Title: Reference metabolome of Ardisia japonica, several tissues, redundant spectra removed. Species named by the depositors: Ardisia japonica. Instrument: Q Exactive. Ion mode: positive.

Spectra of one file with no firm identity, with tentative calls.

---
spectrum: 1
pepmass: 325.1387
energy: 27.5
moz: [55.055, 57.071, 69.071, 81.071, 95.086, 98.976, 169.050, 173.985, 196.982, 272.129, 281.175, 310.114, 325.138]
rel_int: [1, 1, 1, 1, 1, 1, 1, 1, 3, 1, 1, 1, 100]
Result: By mass alone: 169.050 C8H9O4+, 95.086 C7H11+. Formula: undetermined. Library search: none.

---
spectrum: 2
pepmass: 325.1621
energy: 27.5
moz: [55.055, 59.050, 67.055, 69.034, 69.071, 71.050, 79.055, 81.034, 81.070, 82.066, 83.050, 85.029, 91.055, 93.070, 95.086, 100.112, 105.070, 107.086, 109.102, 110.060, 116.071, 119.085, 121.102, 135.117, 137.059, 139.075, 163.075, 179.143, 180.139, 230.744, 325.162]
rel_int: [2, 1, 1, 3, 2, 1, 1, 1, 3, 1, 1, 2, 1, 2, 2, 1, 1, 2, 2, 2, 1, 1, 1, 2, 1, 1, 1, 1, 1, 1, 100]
assignment: ["C4H7+", "C3H7O+", "C5H7+", "C4H5O+", "C5H9+", "C4H7O+", "C6H7+", "C5H5O+", "C6H9+", null, "C5H7O+", "C4H5O2+", "C7H7+", "C7H9+", "C7H11+", null, "C8H9+", "C8H11+", "C8H13+", null, null, "C9H11+", "C9H13+", "C10H15+", "C8H9O2+", "C8H11O2+", "C10H11O2+", "C12H19O+", null, null, "precursor"]
Result: Ion formula probably C15H26NaO6+. Estimated probability 0.60.

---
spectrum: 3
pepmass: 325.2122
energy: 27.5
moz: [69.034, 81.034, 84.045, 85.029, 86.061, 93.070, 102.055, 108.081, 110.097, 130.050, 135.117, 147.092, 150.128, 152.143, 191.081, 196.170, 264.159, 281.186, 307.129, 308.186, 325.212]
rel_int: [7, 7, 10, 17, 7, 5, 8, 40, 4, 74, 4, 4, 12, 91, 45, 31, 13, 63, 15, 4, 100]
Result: Losses from the precursor: C5H7NO3 to 196.170. By mass alone: 152.143 C10H18N+, 150.128 C10H16N+, 130.050 C5H8NO3+, 108.081 C7H10N+, 102.055 C4H8NO2+, 93.070 C7H9+, 86.061 C4H8NO+. Formula: undetermined. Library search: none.

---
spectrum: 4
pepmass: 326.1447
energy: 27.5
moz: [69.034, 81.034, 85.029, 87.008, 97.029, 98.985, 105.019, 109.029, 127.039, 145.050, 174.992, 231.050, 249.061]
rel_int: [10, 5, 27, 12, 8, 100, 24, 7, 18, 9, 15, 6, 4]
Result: Ion C12H24NO9+, likely [M+NH4]+ of C12H20O9; structure open. Some main peaks are unassigned, so the spectrum may be mixed.

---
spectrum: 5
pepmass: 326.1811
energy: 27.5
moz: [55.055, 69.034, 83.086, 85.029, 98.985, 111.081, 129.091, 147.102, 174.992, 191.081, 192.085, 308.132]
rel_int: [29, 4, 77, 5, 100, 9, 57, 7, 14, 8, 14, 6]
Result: By mass alone: 147.102 C7H15O3+, 129.091 C7H13O2+, 111.081 C7H11O+, 85.029 C4H5O2+. Formula: undetermined. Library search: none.

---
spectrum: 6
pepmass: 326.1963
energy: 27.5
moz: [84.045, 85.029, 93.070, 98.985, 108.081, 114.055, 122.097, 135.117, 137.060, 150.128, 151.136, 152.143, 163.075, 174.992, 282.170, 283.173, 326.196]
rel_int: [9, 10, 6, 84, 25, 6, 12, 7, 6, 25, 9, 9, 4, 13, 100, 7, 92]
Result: By mass alone: 152.143 C10H18N+, 150.128 C10H16N+, 137.060 C8H9O2+, 135.117 C10H15+, 122.097 C8H12N+, 114.055 C5H8NO2+, 108.081 C7H10N+, 93.070 C7H9+. Formula: undetermined. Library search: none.

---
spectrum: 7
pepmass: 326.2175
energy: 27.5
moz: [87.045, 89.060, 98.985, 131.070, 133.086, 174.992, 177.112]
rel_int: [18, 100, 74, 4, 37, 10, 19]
assignment: ["C4H7O2+", "C4H9O2+", null, "C6H11O3+", "C6H13O3+", null, "C8H17O4+"]
Result: Ion formula probably C14H32NO7+. Estimated probability 0.66.

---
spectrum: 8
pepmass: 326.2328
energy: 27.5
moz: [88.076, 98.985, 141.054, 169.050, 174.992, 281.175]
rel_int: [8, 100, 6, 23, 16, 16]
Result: Composition C18H32NO4+; not identified further. Some main peaks are unassigned, so the spectrum may be mixed.

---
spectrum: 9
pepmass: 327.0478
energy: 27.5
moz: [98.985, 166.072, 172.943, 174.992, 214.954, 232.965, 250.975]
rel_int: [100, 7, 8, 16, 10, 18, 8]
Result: Tentatively Dihydrorobinetin, O=C1c2ccc(O)cc2OC(c2cc(O)c(O)c(O)c2)C1O or a related isomer (C15H12O7, [M+Na]+). Estimated probability 0.65.
Ranked candidates for C15H12O7 [M+Na]+: Dihydrorobinetin, O=C1c2ccc(O)cc2OC(c2cc(O)c(O)c(O)c2)C1O 0.43; not listed 0.57

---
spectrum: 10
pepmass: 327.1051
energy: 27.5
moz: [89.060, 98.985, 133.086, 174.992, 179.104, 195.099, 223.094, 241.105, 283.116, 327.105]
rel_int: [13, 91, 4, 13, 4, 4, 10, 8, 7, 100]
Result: Candidate ion formulas, none certain: C13H20NaO8+ (63% of fragment height). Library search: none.

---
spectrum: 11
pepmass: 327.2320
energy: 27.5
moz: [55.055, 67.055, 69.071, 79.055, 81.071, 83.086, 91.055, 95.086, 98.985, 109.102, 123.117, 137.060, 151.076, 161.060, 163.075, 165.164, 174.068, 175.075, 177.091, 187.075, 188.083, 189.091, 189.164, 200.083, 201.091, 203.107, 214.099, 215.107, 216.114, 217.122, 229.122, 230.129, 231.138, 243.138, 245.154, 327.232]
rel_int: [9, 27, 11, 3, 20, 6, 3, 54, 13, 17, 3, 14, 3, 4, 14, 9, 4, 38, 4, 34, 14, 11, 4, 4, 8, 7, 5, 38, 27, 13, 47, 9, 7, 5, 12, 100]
assignment: ["C4H7+", "C5H7+", "C5H9+", "C6H7+", "C6H9+", "C6H11+", "C7H7+", "C7H11+", null, "C8H13+", "C9H15+", "C8H9O2+", "C9H11O2+", "C10H9O2+", "C10H11O2+", "C12H21+", null, "C11H11O2+", "C11H13O2+", "C12H11O2+", "C12H12O2+•", "C12H13O2+", "C14H21+", null, "C13H13O2+", "C13H15O2+", null, "C14H15O2+", "C14H16O2+•", "C14H17O2+", "C15H17O2+", null, "C15H19O2+", "C16H19O2+", "C16H21O2+", "precursor"]
Result: Ion formula probably C22H31O2+. Estimated probability 0.83.
Ranked candidates for C22H30O2 [M+H]+: confluentin, CC(C)=CCCC(C)=CCCC1(C)C=Cc2c(O)cc(C)cc2O1 0.05; COc1ccc2c(c1)C1C=C(C)CCC1C(C)(CCC=C(C)C)O2 0.03; COc1ccc2oc3c(c2c1)C1(C)CCCC(C)(C)C1CCC3C 0.03; not listed 0.89

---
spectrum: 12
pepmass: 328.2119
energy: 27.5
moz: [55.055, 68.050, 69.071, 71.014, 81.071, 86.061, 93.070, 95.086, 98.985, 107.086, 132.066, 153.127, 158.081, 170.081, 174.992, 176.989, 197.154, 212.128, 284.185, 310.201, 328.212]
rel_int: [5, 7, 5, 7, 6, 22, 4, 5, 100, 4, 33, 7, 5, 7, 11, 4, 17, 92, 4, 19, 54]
assignment: ["C4H7+", "C4H6N+", "C5H9+", "C3H3O2+", "C6H9+", "C4H8NO+", "C7H9+", "C7H11+", null, "C8H11+", "C5H10NO3+", "C10H17O+", "C7H12NO3+", "C8H12NO3+", null, null, "C12H21O2+", "C11H18NO3+", "C15H26NO4+", "C17H28NO4+", "precursor"]
Result: Ion formula probably C17H30NO5+. Estimated probability 0.84.

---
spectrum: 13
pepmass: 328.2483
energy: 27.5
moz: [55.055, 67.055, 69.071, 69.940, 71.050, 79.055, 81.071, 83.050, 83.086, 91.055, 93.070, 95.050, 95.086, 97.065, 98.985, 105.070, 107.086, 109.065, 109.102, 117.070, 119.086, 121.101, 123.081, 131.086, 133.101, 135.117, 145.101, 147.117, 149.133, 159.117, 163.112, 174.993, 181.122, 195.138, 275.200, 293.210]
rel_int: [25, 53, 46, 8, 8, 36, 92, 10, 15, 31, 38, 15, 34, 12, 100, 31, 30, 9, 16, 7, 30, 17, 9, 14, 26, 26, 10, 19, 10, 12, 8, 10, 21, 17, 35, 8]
assignment: ["C4H7+", "C5H7+", "C5H9+", null, "C4H7O+", "C6H7+", "C6H9+", "C5H7O+", "C6H11+", "C7H7+", "C7H9+", "C6H7O+", "C7H11+", "C6H9O+", null, "C8H9+", "C8H11+", "C7H9O+", "C8H13+", "C9H9+", "C9H11+", "C9H13+", "C8H11O+", "C10H11+", "C10H13+", "C10H15+", "C11H13+", "C11H15+", "C11H17+", "C12H15+", "C11H15O+", null, "C11H17O2+", "C12H19O2+", "C18H27O2+", "C18H29O3+"]
Result: Ion C18H34NO4+, likely [M+NH4]+ of C18H30O4; structure open. Estimated probability 0.89.

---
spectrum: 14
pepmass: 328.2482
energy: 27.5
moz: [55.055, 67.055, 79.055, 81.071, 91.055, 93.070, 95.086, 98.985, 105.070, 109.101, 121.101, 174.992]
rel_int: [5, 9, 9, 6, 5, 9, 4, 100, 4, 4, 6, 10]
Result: Ion C18H34NO4+, likely [M+NH4]+ of C18H30O4; structure open. Some main peaks are unassigned, so the spectrum may be mixed.

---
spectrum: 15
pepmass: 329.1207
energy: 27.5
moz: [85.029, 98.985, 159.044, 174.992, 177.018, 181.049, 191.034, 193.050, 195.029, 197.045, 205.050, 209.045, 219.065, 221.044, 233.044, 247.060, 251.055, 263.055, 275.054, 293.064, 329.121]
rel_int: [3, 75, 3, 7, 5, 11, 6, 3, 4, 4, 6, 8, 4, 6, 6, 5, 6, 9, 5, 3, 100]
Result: Candidate ion formulas, none certain: C13H22NaO8+ (50% of fragment height). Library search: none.
